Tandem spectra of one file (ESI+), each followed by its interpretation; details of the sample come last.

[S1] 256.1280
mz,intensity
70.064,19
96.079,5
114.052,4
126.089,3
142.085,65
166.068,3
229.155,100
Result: Composition C11H18N3O4+; not identified further. This ion alone may not settle the call. Much of the strong signal is not assigned to this ion. It comes off at 352 s.

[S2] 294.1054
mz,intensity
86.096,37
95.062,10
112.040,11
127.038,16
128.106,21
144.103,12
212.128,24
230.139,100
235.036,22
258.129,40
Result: Precursor loses HCl to 258.129. Low-mass fragments fit 112.040 C5H6NO2+, 95.062 C5H7N2+, 86.096 C5H12N+. Possible markers: 86.096 (leucine or isoleucine immonium). It comes off at 351 s.

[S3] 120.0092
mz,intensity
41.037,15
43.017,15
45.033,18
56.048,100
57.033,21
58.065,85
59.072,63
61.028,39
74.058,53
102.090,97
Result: Low-mass fragments fit 61.028 C2H5O2+, 57.033 C3H5O+, 56.048 C3H6N+, 45.033 C2H5O+, 43.017 C2H3O+, 41.037 C3H5+. It comes off at 351 s.

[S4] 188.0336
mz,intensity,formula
57.032,30,C3H5O+
60.082,36,C3H10N+
70.064,73,C4H8N+
72.079,45,C4H10N+
74.023,63,C2H4NO2+
82.064,100,
84.041,43,C2H7NNaO+
100.075,40,C5H10NO+ (HNaO2S lost)
130.051,23,C5H8NO3+ (H3NaS lost)
144.140,32,
Result: Tentatively Methionine sulfoxide, C[S+]([O-])CCC(N)C(=O)O or a related isomer (C5H11NO3S, [M+Na]+). Likely class: Carboxylic acids and derivatives. This ion alone may not settle the call. Confidence 0.53. It comes off at 348 s.

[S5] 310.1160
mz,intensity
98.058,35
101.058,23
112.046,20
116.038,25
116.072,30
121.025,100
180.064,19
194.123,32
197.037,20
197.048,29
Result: Unassigned. It comes off at 358 s.

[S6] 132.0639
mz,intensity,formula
41.038,27,C3H5+ (C2H5NO3 lost)
43.028,47,
44.049,100,C2H6N+ (C3H4O3 lost)
55.052,26,C4H7+ (CH3NO3 lost)
58.064,16,C3H8N+ (C2H2O3 lost)
59.049,15,C3H7O+ (C2H3NO2 lost)
68.048,54,C4H6N+ (CH2O2 + H2O lost)
70.063,24,
86.059,42,C4H8NO+ (CH2O2 lost)
90.057,9,
Result: Tentatively N-acetylalanine, CC(=O)NC(C)C(=O)O (C5H9NO3, [M+H]+). Likely class: Carboxylic acids and derivatives. Confidence 0.57. It comes off at 359 s.
Structure candidates for C5H9NO3 [M+H]+, most likely first: N-acetylalanine, CC(=O)NC(C)C(=O)O 0.57 | none of these 0.43

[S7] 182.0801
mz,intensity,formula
43.017,20,C2H3O+
45.033,14,C2H5O+
68.049,6,C4H6N+
83.060,5,
87.043,50,C4H7O2+ (C5H5NO lost)
95.060,22,
96.043,100,C5H6NO+ (C4H6O2 lost)
96.068,4,
97.070,7,
136.074,5,C8H10NO+ (CH2O2 lost)
Result: Ion C9H12NO3+, likely [M]+ of C9H12NO3; structure open. Confidence 0.81. It comes off at 360 s.
Structure candidates for C9H12NO3 [M]+, most likely first: O=C(O)CCC[n+]1cccc(O)c1 (in silico) 0.20 | none of these 0.80

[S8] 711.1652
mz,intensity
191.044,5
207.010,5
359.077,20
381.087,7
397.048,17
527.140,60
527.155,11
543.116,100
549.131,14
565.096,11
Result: Ranked ion formulas (unconfirmed): C38H31O14+ (score 0.20, explains 95%); C36H32NaO14+ (score 0.08, explains 100%). It comes off at 354 s.

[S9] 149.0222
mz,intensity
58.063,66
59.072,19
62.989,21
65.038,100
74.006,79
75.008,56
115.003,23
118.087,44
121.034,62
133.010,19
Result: Composition C8H5O3+; not identified further. Much of the strong signal is not assigned to this ion. It comes off at 348 s.

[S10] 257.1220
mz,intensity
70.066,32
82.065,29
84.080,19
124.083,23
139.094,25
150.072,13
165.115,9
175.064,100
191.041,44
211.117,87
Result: Best ion formula, uncertain: C10H17N4O4+. This ion alone may not settle the call. It comes off at 352 s.

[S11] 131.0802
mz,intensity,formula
41.038,23,C3H5+ (C2H6N2O2 lost)
42.041,13,
55.017,22,C3H3O+ (C2H8N2O lost)
56.048,25,C3H6N+ (C2H5NO2 lost)
57.052,31,
68.050,16,C4H6N+ (CH5NO2 lost)
70.064,87,C4H8N+ (CH3NO2 lost)
71.068,79,
84.044,69,C4H6NO+ (CH5NO lost)
85.047,100,
Result: Best ion formula, uncertain: C5H11N2O2+. Confidence 0.61. It comes off at 356 s.

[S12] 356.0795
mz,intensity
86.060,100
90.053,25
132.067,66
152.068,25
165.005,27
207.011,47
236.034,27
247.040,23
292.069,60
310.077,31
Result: Precursor loses CH2O2 to 310.077. Low-mass fragments fit 90.053 C3H8NO2+, 86.060 C4H8NO+. It comes off at 358 s.

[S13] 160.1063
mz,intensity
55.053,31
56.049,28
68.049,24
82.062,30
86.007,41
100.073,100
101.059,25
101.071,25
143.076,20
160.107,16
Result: Low-mass fragments fit 101.071 C4H9N2O+, 56.049 C3H6N+, 55.053 C4H7+. It comes off at 349 s.

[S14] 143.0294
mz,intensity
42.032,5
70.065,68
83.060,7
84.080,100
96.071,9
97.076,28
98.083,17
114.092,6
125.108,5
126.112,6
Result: Unknown. It comes off at 359 s.

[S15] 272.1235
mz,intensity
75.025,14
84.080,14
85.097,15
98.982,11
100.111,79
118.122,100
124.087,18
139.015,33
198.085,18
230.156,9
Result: Low-mass fragments fit 118.122 C6H16NO+, 100.111 C6H14N+, 84.080 C5H10N+. Ranked ion formulas (unconfirmed): C11H18N3O5+ (score 0.14, explains 72%). It comes off at 351 s.

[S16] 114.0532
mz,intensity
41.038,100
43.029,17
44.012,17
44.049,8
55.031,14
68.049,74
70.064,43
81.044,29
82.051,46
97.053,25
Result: Precursor loses CO2 to 70.064, CH2O2 to 68.049. Low-mass fragments fit 70.064 C4H8N+, 44.049 C2H6N+, 41.038 C3H5+. Possible markers: 70.064 (proline immonium). It comes off at 351 s.

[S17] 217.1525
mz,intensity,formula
60.080,16,C3H10N+
67.053,8,C5H7+
84.079,100,C5H10N+
95.051,8,C6H7O+
111.041,10,
112.073,29,
113.057,9,
130.084,15,C6H12NO2+ (C4H9NO lost)
155.072,8,
217.154,34,C10H21N2O3+ precursor
Result: Ion C10H21N2O3+, likely [M+H]+ of C10H20N2O3; structure open. Likely class: Carboxylic acids and derivatives. Confidence 0.79. It comes off at 357 s.

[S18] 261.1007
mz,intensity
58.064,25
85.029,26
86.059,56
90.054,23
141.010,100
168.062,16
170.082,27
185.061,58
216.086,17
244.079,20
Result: Low-mass fragments fit 90.054 C3H8NO2+, 86.059 C4H8NO+, 85.029 C4H5O2+, 58.064 C3H8N+. It comes off at 358 s.

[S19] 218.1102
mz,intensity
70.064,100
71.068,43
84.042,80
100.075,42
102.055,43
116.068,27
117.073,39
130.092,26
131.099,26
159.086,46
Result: Low-mass fragments fit 116.068 C5H10NO2+, 70.064 C4H8N+. Possible markers: 70.064 (proline immonium). It comes off at 352 s.

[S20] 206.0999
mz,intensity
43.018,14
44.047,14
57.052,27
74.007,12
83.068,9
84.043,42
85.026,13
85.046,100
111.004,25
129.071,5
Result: Precursor loses C6H10O5 to 44.047. It comes off at 358 s.

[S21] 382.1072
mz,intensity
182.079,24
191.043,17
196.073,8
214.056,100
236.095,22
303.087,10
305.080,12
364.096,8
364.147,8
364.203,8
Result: Ranked ion formulas (unconfirmed): C13H24N3O6S2+ (score 0.09, explains 76%). It comes off at 355 s.

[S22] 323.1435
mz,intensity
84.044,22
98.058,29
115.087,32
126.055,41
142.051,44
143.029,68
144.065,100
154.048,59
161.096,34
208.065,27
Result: Composition C15H24NaO6+; not identified further. This ion alone may not settle the call. Much of the strong signal is not assigned to this ion. It comes off at 359 s.

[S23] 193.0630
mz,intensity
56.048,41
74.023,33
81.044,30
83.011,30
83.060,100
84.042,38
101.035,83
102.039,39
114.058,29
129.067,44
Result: Low-mass fragments fit 74.023 C2H4NO2+, 56.048 C3H6N+. Ranked ion formulas (unconfirmed): C6H13N2O3S+ (score 0.47, explains 83%). It comes off at 351 s.

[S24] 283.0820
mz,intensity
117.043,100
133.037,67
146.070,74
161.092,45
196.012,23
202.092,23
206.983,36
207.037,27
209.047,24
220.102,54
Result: Ranked ion formulas (unconfirmed): C12H16N2O4P+ (score 0.17, explains 62%). It comes off at 358 s.

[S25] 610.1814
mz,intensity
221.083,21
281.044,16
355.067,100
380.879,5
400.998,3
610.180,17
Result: Likely siloxane background ion. Confidence 0.95. It comes off at 350 s.

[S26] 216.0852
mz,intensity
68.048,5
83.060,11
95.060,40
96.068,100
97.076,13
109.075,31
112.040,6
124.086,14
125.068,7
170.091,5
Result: Best ion formula, uncertain: C9H14NO5+. This ion alone may not settle the call. Much of the strong signal is not assigned to this ion. It comes off at 359 s.

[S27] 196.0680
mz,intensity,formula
56.048,9,C3H6N+
68.048,15,
83.059,11,
84.044,100,C4H6NO+
85.029,6,C4H5O2+
111.053,6,
114.053,4,
130.049,40,C5H8NO3+ (CH3N2Na lost)
151.052,4,
157.062,10,
Result: Ion C6H11N3NaO3+, likely [M+Na]+ of C6H11N3O3; structure open. Likely class: Carboxylic acids and derivatives. This ion alone may not settle the call. Confidence 0.90. It comes off at 350 s.

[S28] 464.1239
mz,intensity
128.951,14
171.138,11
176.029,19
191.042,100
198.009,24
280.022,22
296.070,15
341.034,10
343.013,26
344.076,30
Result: Unassigned. It comes off at 360 s.

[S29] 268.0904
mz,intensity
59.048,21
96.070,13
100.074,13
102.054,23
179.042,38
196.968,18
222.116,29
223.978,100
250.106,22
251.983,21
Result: Low-mass fragments fit 102.054 C4H8NO2+, 59.048 C3H7O+. It comes off at 360 s.

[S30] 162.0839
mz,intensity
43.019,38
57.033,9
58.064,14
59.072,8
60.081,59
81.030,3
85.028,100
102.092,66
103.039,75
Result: No annotation. It comes off at 351 s.

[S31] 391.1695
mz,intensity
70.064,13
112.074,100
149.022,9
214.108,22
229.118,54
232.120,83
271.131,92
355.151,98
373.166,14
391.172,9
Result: Precursor loses 2 H2O to 355.151, C6H10O5 to 229.118. Low-mass fragments fit 70.064 C4H8N+. It comes off at 348 s.

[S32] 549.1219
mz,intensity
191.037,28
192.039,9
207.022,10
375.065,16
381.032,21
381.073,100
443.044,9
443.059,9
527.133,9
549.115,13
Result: Ranked ion formulas (unconfirmed): C22H31O12P2+ (score 0.15, explains 92%). It comes off at 354 s.

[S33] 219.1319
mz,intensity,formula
84.047,5,
84.079,100,C5H10N+
128.953,7,
129.102,12,C6H13N2O+ (C3H6O3 lost)
130.085,14,C6H12NO2+ (C3H7NO2 lost)
146.056,5,
Result: Ion C9H19N2O4+, likely [M+H]+ of C9H18N2O4; structure open. Confidence 0.78. It comes off at 350 s.

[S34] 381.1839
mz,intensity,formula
84.077,10,
128.953,16,
191.040,100,
213.023,55,C5H9O9+
219.135,18,
226.110,13,
261.139,7,
297.144,33,C14H21N2O5+ (CH8O4 lost)
346.138,8,
381.185,27,C15H29N2O9+ precursor
Result: Best ion formula, uncertain: C15H29N2O9+. This spectrum alone may not be enough to confirm it. Confidence 0.52. It comes off at 356 s.

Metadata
Study design: Metabolites in vinegar were profiled by UPLC-QTOF-MS.
Preparation in this study: UPLC-QTOF-MS of vinegar, positive mode.
Run type: pooled QC
Method: positive mode UPLC-QTOF
Title: Analysis of metabolites in vinegar using UPLC-Qtof-MS
Tags: vinegar
Accession: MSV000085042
